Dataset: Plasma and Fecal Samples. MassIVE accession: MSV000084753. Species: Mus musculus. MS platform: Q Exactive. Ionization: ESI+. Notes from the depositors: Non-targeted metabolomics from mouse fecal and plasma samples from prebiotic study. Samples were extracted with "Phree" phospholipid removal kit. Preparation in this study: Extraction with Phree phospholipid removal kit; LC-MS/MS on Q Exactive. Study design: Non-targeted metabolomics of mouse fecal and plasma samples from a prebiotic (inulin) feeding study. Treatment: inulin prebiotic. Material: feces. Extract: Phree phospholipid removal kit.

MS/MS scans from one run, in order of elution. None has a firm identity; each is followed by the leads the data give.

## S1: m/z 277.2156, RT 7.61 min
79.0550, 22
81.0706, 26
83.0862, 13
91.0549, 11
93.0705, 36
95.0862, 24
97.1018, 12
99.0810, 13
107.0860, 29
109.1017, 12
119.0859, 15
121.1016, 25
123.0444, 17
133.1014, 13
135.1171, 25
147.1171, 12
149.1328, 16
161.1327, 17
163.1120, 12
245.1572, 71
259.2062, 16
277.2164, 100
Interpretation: The ion is C18H29O2+.
Peak assignments: 277.2164: C18H29O2+ (precursor); 259.2062: C18H27O+; 163.1120: C11H15O+; 161.1327: C12H17+; 149.1328: C11H17+; 147.1171: C11H15+; 135.1171: C10H15+; 133.1014: C10H13+; 123.0444: C7H7O2+; 121.1016: C9H13+; 119.0859: C9H11+; 109.1017: C8H13+; 107.0860: C8H11+; 99.0810: C6H11O+; 97.1018: C7H13+; 95.0862: C7H11+; 93.0705: C7H9+; 91.0549: C7H7+; 83.0862: C6H11+; 81.0706: C6H9+; 79.0550: C6H7+

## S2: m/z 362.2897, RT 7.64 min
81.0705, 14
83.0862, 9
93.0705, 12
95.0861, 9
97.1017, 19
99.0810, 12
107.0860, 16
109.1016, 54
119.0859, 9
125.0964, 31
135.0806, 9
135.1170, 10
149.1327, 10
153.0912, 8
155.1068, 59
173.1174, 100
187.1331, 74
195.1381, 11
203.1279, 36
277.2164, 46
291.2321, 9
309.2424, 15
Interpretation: Ion C19H40NO5+, likely [M+NH4]+ of C19H36O5; structure open. Class: Fatty Acyls.
Peak assignments: 309.2424: C19H33O3+; 291.2321: C19H31O2+; 277.2164: C18H29O2+; 203.1279: C10H19O4+; 195.1381: C12H19O2+; 187.1331: C10H19O3+; 173.1174: C9H17O3+; 155.1068: C9H15O2+; 153.0912: C9H13O2+; 149.1327: C11H17+; 135.1170: C10H15+; 135.0806: C9H11O+; 125.0964: C8H13O+; 119.0859: C9H11+; 109.1016: C8H13+; 107.0860: C8H11+; 99.0810: C6H11O+; 97.1017: C7H13+; 95.0861: C7H11+; 93.0705: C7H9+; 83.0862: C6H11+; 81.0705: C6H9+

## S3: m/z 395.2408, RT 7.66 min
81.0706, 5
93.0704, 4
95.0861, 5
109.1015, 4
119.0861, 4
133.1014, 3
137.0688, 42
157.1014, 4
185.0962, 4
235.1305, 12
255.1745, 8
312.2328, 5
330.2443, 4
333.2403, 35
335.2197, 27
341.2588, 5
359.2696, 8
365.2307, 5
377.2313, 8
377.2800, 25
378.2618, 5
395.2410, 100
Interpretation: Ion C20H36NaO6+, likely [M+Na]+ of C20H36O6; structure open.
Peak assignments: 395.2410: C20H36NaO6+ (precursor); 377.2313: C20H34NaO5+; 365.2307: C19H34NaO5+; 335.2197: C18H32NaO4+; 333.2403: C19H34NaO3+; 255.1745: C18H23O+; 235.1305: C12H20NaO3+; 185.0962: C13H13O+; 157.1014: C12H13+; 133.1014: C10H13+; 119.0861: C9H11+; 109.1015: C8H13+; 95.0861: C7H11+; 93.0704: C7H9+; 81.0706: C6H9+

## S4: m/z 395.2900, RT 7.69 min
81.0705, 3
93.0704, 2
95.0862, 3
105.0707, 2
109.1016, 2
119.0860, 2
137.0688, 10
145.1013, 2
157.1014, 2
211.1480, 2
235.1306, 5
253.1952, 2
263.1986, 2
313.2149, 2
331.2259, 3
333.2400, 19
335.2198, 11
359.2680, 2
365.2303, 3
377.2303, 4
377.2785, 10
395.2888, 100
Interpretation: Ion C20H40N2NaO4+, likely [M+Na]+ of C20H40N2O4; structure open. Another ion of the same compound would help confirm this.
Peak assignments: 395.2888: C20H40N2NaO4+ (precursor); 377.2785: C20H38N2NaO3+; 335.2198: C18H32NaO4+; 333.2400: C19H34NaO3+; 263.1986: C15H28NaO2+; 253.1952: C19H25+; 235.1306: C12H20NaO3+; 211.1480: C16H19+; 157.1014: C12H13+; 145.1013: C11H13+; 137.0688: C5H10N2NaO+; 119.0860: C9H11+; 109.1016: C8H13+; 105.0707: C8H9+; 95.0862: C7H11+; 93.0704: C7H9+; 81.0705: C6H9+

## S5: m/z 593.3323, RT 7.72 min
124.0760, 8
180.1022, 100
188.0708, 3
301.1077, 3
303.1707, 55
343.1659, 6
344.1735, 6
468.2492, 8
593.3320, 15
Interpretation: Tentatively Urobilinogen, CCC1=C(C)C(Cc2[nH]c(Cc3[nH]c(CC4NC(=O)C(C)=C4CC)c(C)c3CCC(=O)O)c(CCC(=O)O)c2C)NC1=O (C33H44N4O6, [M+H]+).
Peak assignments: 593.3320: C33H45N4O6+ (precursor); 468.2492: C26H34N3O5+; 343.1659: C19H23N2O4+; 303.1707: C17H23N2O3+; 180.1022: C10H14NO2+; 124.0760: C7H10NO+
Ranked candidates for C33H44N4O6 [M+H]+: Urobilinogen, CCC1=C(C)C(Cc2[nH]c(Cc3[nH]c(CC4NC(=O)C(C)=C4CC)c(C)c3CCC(=O)O)c(CCC(=O)O)c2C)NC1=O 0.70; CCC1=C(C)C(Cc2[nH]c(Cc3[nH]c(CC4NC(=O)C(CC)=C4C)c(C)c3CCC(=O)O)c(CCC(=O)O)c2C)NC1=O 0.06; other 0.24

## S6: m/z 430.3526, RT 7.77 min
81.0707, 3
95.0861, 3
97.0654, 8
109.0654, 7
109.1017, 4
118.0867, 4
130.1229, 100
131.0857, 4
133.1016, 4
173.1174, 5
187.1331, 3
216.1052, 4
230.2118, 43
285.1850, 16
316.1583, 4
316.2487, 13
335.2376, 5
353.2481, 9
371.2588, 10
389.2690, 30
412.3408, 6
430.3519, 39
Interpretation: Tentative composition C24H48NO5+.
Peak assignments: 430.3519: C24H48NO5+ (precursor); 316.2487: C17H34NO4+; 230.2118: C13H28NO2+; 173.1174: C9H17O3+; 130.1229: C7H16NO+; 118.0867: C5H12NO2+; 109.0654: C7H9O+; 97.0654: C6H9O+

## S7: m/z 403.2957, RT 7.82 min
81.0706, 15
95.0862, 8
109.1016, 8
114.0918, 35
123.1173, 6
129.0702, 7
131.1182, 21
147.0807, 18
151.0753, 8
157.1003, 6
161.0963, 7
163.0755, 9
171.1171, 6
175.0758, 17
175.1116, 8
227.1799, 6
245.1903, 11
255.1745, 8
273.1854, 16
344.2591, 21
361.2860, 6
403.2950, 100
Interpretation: Tentative composition C24H39N2O3+.
Peak assignments: 403.2950: C24H39N2O3+ (precursor); 361.2860: C22H37N2O2+; 344.2591: C22H34NO2+; 273.1854: C18H25O2+; 255.1745: C18H23O+; 245.1903: C17H25O+; 227.1799: C17H23+; 175.1116: C12H15O+; 175.0758: C11H11O2+; 171.1171: C13H15+; 163.0755: C10H11O2+; 161.0963: C11H13O+; 151.0753: C9H11O2+; 147.0807: C10H11O+; 131.1182: C6H15N2O+; 129.0702: C10H9+; 123.1173: C9H15+; 114.0918: C6H12NO+; 109.1016: C8H13+; 95.0862: C7H11+; 81.0706: C6H9+

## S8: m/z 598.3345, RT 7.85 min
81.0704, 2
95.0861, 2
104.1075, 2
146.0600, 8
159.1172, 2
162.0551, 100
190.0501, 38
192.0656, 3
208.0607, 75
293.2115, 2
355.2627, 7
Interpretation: Ranked ion formulas (unconfirmed): C27H53NO11P+ (95% of fragment height); C32H49NNaO8+ (98% of fragment height).

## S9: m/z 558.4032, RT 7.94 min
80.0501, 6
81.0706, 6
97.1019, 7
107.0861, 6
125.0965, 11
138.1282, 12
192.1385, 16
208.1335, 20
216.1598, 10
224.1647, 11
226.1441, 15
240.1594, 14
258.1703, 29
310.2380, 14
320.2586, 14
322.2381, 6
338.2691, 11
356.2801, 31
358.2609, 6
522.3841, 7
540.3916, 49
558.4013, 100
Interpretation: Neutral losses: H2O to 540.3916, 2 H2O to 522.3841. Ranked ion formulas (unconfirmed): C30H56NO8+ (96% of fragment height). The first would be C30H55NO8 as [M+H]+. Assuming C30H56NO8+: peaks explained: 540.3916 C30H54NO7+, 358.2609 C19H36NO5+, 356.2801 C20H38NO4+, 338.2691 C20H36NO3+, 322.2381 C19H32NO3+, 320.2586 C20H34NO2+, 310.2380 C18H32NO3+, 258.1703 C13H24NO4+, 240.1594 C13H22NO3+, 226.1441 C12H20NO3+, 224.1647 C13H22NO2+, 216.1598 C11H22NO3+, 208.1335 C12H18NO2+, 192.1385 C12H18NO+, 138.1282 C9H16N+, 125.0965 C8H13O+, 107.0861 C8H11+, 97.1019 C7H13+, 81.0706 C6H9+, 80.0501 C5H6N+.

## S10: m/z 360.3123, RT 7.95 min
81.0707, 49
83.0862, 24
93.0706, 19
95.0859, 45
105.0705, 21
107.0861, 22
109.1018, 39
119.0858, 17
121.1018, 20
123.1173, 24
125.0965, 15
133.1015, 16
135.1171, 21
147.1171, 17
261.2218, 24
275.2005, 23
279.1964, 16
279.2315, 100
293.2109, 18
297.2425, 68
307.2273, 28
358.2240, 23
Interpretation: Tentative composition C20H42NO4+.
Peak assignments: 297.2425: C18H33O3+; 279.2315: C18H31O2+; 261.2218: C18H29O+; 147.1171: C11H15+; 135.1171: C10H15+; 133.1015: C10H13+; 125.0965: C8H13O+; 123.1173: C9H15+; 121.1018: C9H13+; 119.0858: C9H11+; 109.1018: C8H13+; 107.0861: C8H11+; 105.0705: C8H9+; 95.0859: C7H11+; 93.0706: C7H9+; 83.0862: C6H11+; 81.0707: C6H9+

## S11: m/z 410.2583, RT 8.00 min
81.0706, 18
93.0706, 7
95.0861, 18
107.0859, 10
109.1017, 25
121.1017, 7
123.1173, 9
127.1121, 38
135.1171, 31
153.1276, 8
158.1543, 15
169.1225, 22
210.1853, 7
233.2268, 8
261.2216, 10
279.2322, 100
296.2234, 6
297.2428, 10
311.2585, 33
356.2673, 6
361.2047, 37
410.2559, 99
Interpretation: Fragments with one fitting formula: 158.1543 C9H20NO+, 135.1171 C10H15+, 127.1121 C8H15O+, 123.1173 C9H15+, 121.1017 C9H13+, 109.1017 C8H13+, 107.0859 C8H11+, 95.0861 C7H11+, 93.0706 C7H9+, 81.0706 C6H9+. Ranked ion formulas (unconfirmed): C19H40NO6S+ (97% of fragment height).

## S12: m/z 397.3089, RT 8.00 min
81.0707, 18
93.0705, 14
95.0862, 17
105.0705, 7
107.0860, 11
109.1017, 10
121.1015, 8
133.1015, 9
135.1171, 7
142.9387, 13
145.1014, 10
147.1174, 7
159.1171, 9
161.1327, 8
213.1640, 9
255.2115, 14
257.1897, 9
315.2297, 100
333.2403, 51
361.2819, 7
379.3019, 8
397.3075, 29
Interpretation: Fragments with one fitting formula: 161.1327 C12H17+, 159.1171 C12H15+, 147.1174 C11H15+, 145.1014 C11H13+, 135.1171 C10H15+, 133.1015 C10H13+, 121.1015 C9H13+, 109.1017 C8H13+, 107.0860 C8H11+, 105.0705 C8H9+, 95.0862 C7H11+, 93.0705 C7H9+, 81.0707 C6H9+.

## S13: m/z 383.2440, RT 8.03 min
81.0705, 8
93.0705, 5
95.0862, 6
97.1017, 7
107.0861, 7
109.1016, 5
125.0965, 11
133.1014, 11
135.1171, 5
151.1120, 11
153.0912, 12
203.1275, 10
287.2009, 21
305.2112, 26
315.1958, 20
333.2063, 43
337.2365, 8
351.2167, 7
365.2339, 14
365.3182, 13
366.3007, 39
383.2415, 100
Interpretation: Neutral losses: H2O to 365.2339. Fragments with one fitting formula: 151.1120 C10H15O+, 135.1171 C10H15+, 133.1014 C10H13+, 125.0965 C8H13O+, 109.1016 C8H13+, 107.0861 C8H11+, 97.1017 C7H13+, 95.0862 C7H11+, 93.0705 C7H9+, 81.0705 C6H9+.

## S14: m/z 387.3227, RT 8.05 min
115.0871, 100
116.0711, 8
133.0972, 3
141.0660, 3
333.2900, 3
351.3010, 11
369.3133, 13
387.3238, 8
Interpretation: [M+H]+ of C21H42N2O4; a weak lead is 3-hydroxyhexadecanoyl ornithine, CCCCCCCCCCCCCC(O)CC(=O)NC(CCCN)C(=O)O or something close to it.
Peak assignments: 387.3238: C21H43N2O4+ (precursor); 369.3133: C21H41N2O3+; 351.3010: C21H39N2O2+; 116.0711: C5H10NO2+; 115.0871: C5H11N2O+
Ranked candidates for C21H42N2O4 [M+H]+: 3-hydroxyhexadecanoyl ornithine, CCCCCCCCCCCCCC(O)CC(=O)NC(CCCN)C(=O)O 0.62; other 0.38

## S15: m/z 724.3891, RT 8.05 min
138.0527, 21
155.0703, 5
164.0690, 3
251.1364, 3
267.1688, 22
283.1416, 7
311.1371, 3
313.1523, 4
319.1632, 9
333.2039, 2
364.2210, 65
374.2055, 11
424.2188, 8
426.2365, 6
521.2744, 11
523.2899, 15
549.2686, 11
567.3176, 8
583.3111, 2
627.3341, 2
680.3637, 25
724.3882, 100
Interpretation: Tentative composition C36H55N5NaO9+. Another ion of the same compound would help confirm this.
Peak assignments: 724.3882: C36H55N5NaO9+ (precursor); 549.2686: C28H38N4NaO6+; 267.1688: C12H24N2NaO3+; 155.0703: C8H11O3+; 138.0527: C5H9NNaO2+

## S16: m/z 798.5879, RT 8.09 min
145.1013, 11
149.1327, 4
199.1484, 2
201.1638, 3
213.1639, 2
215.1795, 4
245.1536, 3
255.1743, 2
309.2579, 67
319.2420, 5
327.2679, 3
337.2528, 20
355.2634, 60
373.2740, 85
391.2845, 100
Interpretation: [2M+NH4]+ of C24H38O4; probably 12-Ketolithocholic acid, CC(CCC(=O)O)C1CCC2C3CCC4CC(O)CCC4(C)C3CC(=O)C12C or a near isomer. Another ion of the same compound would help confirm this.
Peak assignments: 391.2845: C24H39O4+; 373.2740: C24H37O3+; 355.2634: C24H35O2+; 337.2528: C24H33O+; 319.2420: C24H31+; 309.2579: C23H33+; 149.1327: C11H17+; 145.1013: C11H13+

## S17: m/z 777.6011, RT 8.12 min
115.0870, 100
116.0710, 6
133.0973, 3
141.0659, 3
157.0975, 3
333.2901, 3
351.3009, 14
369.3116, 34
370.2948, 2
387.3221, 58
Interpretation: Fragments with one fitting formula: 116.0710 C5H10NO2+, 115.0870 C5H11N2O+.

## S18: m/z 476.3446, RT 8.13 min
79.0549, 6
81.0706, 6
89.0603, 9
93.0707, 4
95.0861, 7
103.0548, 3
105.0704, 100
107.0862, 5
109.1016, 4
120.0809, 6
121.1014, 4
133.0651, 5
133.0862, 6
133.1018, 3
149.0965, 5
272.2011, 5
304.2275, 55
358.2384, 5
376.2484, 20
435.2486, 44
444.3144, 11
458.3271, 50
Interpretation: Fragments with one fitting formula: 133.0862 C6H13O3+, 120.0809 C8H10N+, 105.0704 C8H9+, 95.0861 C7H11+, 89.0603 C4H9O2+, 81.0706 C6H9+, 79.0549 C6H7+.

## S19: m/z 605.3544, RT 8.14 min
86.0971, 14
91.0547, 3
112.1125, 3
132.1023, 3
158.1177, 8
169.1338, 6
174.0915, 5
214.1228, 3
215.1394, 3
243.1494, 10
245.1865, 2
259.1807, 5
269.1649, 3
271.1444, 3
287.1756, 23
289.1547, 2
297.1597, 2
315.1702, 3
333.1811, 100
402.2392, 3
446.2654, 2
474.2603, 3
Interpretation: Tentative composition C31H49N4O8+.
Peak assignments: 333.1811: C18H25N2O4+; 287.1756: C17H23N2O2+; 259.1807: C16H23N2O+; 243.1494: C15H19N2O+; 174.0915: C11H12NO+; 169.1338: C9H17N2O+; 158.1177: C8H16NO2+; 86.0971: C5H12N+

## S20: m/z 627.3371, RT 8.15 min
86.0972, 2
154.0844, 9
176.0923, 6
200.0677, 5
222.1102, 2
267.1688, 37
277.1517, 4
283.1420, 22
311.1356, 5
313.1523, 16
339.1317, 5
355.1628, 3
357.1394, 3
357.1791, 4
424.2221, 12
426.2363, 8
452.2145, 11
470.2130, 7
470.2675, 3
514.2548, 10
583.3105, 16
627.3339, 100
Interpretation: Fragments with one fitting formula: 86.0972 C5H12N+.

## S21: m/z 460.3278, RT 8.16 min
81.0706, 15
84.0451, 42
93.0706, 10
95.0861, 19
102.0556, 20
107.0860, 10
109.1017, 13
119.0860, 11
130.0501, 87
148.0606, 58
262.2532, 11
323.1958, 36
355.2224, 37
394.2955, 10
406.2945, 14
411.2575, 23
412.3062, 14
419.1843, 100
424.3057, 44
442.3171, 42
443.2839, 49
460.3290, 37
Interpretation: Tentative composition C24H46NO7+. This scan alone may not settle the call.
Peak assignments: 460.3290: C24H46NO7+ (precursor); 442.3171: C24H44NO6+; 424.3057: C24H42NO5+; 412.3062: C23H42NO5+; 406.2945: C24H40NO4+; 394.2955: C23H40NO4+; 262.2532: C18H32N+; 148.0606: C5H10NO4+; 130.0501: C5H8NO3+; 119.0860: C9H11+; 109.1017: C8H13+; 107.0860: C8H11+; 102.0556: C4H8NO2+; 95.0861: C7H11+; 93.0706: C7H9+; 84.0451: C4H6NO+; 81.0706: C6H9+

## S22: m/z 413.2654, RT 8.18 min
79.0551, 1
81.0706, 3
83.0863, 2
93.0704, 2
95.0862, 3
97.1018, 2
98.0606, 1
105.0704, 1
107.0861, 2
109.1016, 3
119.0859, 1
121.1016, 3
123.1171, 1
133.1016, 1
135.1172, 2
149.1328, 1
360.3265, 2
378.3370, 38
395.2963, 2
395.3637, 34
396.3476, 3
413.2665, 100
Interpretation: The ion is C24H38NaO4+. Another ion of the same compound would help confirm this.
